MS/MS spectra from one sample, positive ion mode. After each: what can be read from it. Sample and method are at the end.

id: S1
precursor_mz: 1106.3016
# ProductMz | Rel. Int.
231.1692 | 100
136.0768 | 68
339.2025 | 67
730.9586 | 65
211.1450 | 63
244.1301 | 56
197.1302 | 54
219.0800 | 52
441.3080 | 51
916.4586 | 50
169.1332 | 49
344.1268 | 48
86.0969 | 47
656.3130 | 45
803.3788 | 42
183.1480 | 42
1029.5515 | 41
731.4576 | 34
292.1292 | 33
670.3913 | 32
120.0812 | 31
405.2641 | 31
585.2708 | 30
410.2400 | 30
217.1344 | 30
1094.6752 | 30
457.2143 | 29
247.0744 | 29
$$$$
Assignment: Low-mass fragments fit 120.0812 C8H10N+, 86.0969 C5H12N+. No confident formula. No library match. Observed at 5.1 min.

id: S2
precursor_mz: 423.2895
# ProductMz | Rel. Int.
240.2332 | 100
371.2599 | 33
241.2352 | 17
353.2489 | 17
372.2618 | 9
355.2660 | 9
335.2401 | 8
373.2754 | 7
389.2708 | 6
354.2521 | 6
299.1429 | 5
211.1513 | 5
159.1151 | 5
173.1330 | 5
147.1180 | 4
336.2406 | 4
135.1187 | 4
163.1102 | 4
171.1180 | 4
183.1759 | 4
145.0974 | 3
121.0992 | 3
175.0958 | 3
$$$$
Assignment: [M+H]+ of C20H42N2O5S; a weak lead is CCCCCCCCCCCC(=O)NCCC[N+](C)(C)CC(O)CS(=O)(=O)[O-] or something close to it. Observed at 5.2 min.
Possible structures for C20H42N2O5S [M+H]+ (probability): 56% CCCCCCCCCCCC(=O)NCCC[N+](C)(C)CC(O)CS(=O)(=O)[O-]; 44% none of these
Peak formulas, by exact mass: 147.1180 C11H15+; 173.1330 C13H17+; 211.1513 C13H23S+; 240.2332 C15H30NO+; 353.2489 C16H37N2O4S+ (loss of C4H6O)

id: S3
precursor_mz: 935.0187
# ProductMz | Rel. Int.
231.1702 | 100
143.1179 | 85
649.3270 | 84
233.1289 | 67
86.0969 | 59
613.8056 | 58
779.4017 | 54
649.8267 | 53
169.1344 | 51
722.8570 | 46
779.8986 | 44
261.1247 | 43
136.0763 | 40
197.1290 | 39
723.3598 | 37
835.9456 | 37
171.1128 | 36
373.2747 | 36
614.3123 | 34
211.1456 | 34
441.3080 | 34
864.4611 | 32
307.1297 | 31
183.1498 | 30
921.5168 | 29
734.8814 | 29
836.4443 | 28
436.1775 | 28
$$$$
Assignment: Low-mass fragments fit 86.0969 C5H12N+. No confident formula. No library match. Observed at 5.2 min.

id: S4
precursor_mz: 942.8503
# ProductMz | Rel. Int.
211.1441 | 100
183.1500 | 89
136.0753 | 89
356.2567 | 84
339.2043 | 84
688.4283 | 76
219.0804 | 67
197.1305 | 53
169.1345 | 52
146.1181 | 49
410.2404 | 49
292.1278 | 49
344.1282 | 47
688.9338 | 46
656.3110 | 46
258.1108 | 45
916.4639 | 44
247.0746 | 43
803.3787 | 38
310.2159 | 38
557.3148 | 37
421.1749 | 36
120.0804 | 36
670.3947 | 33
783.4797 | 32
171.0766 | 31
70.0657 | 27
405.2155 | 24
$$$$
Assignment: Best ion formula, uncertain: C60H112NO6+. Some main peaks are unassigned, so the spectrum may be mixed. Observed at 5.3 min.

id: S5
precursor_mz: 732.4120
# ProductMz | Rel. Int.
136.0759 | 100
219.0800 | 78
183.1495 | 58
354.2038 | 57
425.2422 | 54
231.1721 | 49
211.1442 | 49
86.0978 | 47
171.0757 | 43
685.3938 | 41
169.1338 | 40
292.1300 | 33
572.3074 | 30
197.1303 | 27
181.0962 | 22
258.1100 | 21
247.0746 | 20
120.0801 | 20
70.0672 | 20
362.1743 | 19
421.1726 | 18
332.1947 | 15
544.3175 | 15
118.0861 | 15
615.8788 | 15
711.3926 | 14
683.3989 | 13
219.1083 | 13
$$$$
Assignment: Low-mass fragments fit 118.0861 C5H12NO2+, 86.0978 C5H12N+. No confident formula. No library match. Observed at 5.3 min.

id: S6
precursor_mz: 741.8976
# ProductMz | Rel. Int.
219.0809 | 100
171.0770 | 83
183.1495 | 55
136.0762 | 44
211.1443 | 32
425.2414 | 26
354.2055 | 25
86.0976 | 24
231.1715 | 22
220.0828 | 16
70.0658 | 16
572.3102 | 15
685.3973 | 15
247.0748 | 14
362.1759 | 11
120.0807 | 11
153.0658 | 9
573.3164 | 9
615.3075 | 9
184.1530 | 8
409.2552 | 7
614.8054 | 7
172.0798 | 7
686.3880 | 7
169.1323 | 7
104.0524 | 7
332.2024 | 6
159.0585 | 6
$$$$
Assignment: Low-mass fragments fit 86.0976 C5H12N+, 70.0658 C4H8N+. No confident formula. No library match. Observed at 5.3 min.

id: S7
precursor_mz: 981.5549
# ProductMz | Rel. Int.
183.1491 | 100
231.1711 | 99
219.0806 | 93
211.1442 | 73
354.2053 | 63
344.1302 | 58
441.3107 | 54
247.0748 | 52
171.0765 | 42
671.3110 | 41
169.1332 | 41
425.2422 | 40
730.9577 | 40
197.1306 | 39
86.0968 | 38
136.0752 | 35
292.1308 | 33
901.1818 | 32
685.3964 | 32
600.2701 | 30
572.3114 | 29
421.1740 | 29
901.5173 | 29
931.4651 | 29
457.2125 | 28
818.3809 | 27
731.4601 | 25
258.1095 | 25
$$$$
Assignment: Low-mass fragments fit 86.0968 C5H12N+. No confident formula. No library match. Observed at 5.3 min.

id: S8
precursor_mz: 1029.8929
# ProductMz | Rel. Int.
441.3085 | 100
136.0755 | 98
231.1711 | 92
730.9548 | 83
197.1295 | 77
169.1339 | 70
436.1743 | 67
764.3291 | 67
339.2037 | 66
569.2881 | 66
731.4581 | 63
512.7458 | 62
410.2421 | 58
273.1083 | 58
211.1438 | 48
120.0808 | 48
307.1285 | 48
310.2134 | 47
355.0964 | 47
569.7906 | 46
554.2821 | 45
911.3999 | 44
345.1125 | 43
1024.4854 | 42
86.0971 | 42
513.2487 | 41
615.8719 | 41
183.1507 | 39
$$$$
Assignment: Low-mass fragments fit 86.0971 C5H12N+. No confident formula. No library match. Observed at 5.4 min.

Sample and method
Source: Mus musculus
Acquired on: impact
Sample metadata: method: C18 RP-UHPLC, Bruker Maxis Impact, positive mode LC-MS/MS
